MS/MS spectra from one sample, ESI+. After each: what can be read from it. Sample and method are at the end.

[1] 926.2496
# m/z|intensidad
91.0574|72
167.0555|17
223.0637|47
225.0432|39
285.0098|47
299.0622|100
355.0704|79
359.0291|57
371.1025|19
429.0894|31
Likely siloxane background ion. RT = 13.0 min

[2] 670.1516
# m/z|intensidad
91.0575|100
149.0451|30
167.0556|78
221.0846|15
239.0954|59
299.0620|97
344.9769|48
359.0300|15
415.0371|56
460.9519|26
Likely siloxane background ion. RT = 13.0 min

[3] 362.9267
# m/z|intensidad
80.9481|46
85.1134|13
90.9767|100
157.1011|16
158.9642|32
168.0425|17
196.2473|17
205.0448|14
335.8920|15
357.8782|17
Likely inorganic or metal-containing ion. RT = 13.1 min

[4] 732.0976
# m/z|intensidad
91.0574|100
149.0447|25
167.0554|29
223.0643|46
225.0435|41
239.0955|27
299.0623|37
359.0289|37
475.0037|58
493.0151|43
Likely siloxane background ion. RT = 12.7 min

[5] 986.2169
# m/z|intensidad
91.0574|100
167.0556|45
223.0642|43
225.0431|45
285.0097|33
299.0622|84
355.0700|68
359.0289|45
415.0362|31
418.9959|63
Likely siloxane background ion. RT = 13.0 min

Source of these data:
Source given for the study: environmental samples
Instrument: Q Exactive
Study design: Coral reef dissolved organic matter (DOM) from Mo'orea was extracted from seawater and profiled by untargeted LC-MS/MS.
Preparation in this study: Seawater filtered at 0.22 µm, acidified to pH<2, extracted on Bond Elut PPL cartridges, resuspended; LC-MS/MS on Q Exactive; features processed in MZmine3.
Method: Q Exactive LC-MS/MS, PPL extract
Material: seawater DOM (PPL extract)
Setting: coral reef, Mo'orea
Data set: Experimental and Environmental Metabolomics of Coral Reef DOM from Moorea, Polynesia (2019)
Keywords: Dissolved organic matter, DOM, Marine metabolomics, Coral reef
